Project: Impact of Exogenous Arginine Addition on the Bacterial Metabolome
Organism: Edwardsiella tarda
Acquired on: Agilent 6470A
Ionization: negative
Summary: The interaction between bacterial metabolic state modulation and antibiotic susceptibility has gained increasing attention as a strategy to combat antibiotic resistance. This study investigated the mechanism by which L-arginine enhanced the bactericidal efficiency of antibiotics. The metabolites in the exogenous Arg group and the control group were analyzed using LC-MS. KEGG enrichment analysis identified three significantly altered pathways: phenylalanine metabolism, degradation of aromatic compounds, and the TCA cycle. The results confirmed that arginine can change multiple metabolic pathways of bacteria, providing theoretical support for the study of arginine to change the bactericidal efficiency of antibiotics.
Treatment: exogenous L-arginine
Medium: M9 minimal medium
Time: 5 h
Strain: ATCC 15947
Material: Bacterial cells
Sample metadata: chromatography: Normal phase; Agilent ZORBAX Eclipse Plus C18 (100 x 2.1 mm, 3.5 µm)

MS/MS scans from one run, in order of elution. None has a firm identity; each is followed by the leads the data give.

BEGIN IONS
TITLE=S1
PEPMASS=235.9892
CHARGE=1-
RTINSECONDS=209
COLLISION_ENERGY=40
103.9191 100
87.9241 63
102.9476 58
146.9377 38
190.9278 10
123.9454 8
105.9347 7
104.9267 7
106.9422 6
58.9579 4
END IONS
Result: Reads as inorganic or metal-containing ion. The spectrum may be mixed.

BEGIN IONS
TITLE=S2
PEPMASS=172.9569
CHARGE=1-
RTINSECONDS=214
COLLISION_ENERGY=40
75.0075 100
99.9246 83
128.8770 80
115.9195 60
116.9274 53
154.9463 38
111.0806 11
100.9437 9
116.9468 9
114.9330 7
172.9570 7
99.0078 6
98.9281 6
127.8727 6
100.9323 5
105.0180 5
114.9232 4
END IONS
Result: Reads as inorganic or metal-containing ion. The spectrum may be mixed.

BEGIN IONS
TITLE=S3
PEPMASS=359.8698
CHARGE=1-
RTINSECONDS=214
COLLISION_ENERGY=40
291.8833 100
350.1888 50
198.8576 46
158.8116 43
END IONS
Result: Reads as inorganic or metal-containing ion.

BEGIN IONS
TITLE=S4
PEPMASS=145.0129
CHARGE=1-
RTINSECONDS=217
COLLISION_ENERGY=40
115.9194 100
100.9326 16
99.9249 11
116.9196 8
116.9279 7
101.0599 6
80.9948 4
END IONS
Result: Reads as inorganic or metal-containing ion. The spectrum may be mixed.

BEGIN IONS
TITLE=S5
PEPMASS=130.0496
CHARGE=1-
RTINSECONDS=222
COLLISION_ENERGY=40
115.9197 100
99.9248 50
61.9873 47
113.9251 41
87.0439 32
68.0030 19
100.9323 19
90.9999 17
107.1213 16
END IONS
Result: Mass differences fit HNCO to 87.0439, C5H8 to 61.9873. No confident formula. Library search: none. The spectrum may be mixed.

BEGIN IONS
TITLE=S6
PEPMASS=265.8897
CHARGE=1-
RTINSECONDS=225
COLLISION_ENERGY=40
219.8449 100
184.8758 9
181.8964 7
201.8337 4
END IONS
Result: Reads as inorganic or metal-containing ion. The spectrum may be mixed.

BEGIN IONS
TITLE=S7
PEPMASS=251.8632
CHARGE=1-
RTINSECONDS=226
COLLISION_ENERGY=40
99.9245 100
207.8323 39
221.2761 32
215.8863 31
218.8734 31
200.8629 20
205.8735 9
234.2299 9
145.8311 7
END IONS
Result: Reads as inorganic or metal-containing ion. The spectrum may be mixed.

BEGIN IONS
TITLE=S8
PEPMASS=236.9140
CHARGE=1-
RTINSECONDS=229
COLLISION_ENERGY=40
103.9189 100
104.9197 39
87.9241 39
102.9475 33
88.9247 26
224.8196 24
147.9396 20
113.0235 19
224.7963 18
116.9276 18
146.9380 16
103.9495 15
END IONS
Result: Reads as inorganic or metal-containing ion. The spectrum may be mixed.

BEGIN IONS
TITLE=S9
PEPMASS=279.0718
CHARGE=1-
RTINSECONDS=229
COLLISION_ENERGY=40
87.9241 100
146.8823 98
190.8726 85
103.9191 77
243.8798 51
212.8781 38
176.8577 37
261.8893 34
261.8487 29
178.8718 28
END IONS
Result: Reads as inorganic or metal-containing ion. The spectrum may be mixed.

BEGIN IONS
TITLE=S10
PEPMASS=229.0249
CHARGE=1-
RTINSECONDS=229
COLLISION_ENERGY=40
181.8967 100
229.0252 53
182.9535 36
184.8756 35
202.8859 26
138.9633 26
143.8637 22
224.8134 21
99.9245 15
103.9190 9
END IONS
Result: Reads as inorganic or metal-containing ion. The spectrum may be mixed.

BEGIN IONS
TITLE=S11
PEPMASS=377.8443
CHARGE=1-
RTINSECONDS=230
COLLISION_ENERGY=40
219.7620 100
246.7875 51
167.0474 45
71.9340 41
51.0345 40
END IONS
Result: Reads as inorganic or metal-containing ion.

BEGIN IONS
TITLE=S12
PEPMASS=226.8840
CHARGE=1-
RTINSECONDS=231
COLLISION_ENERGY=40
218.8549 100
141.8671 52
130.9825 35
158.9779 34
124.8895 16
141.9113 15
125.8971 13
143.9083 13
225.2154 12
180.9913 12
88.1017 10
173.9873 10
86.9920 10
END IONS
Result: Ion formula probably C2H3Cl3O4P-. Some main peaks are unassigned, so the spectrum may be mixed. The spectrum may be mixed.

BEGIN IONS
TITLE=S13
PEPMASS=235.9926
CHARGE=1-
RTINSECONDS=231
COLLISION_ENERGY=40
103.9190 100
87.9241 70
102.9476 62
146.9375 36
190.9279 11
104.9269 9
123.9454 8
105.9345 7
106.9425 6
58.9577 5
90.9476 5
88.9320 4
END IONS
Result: Reads as inorganic or metal-containing ion. The spectrum may be mixed.

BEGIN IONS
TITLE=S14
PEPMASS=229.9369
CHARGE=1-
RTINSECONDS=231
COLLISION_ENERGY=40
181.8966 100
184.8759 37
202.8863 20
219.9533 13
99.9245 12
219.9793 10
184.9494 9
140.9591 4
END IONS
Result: Reads as inorganic or metal-containing ion. The spectrum may be mixed.

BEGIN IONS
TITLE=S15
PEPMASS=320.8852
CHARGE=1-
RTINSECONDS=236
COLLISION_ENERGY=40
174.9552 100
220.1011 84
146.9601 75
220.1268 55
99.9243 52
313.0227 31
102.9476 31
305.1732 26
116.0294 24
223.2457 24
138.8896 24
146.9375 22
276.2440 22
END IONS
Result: Reads as inorganic or metal-containing ion. A better scan would help confirm this.

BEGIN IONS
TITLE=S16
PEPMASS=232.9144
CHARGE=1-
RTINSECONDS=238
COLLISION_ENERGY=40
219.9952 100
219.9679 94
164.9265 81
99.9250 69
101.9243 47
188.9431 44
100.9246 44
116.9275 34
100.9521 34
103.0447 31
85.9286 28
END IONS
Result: Reads as inorganic or metal-containing ion. The spectrum may be mixed.

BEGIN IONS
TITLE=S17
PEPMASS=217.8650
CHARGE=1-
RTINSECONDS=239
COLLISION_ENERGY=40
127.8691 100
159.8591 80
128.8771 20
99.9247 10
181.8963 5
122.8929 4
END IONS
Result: Reads as inorganic or metal-containing ion.

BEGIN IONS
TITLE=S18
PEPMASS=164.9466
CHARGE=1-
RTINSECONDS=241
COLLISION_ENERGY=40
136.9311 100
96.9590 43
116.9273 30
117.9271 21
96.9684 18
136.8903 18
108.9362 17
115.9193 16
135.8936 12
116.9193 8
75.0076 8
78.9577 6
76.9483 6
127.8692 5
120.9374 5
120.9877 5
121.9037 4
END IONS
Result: Reads as inorganic or metal-containing ion. The spectrum may be mixed.

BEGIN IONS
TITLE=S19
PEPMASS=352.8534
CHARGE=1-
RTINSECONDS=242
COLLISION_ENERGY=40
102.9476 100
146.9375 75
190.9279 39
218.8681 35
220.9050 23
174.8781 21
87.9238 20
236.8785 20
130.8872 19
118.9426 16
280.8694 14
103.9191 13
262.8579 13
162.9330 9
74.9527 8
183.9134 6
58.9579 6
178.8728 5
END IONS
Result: Reads as inorganic or metal-containing ion.
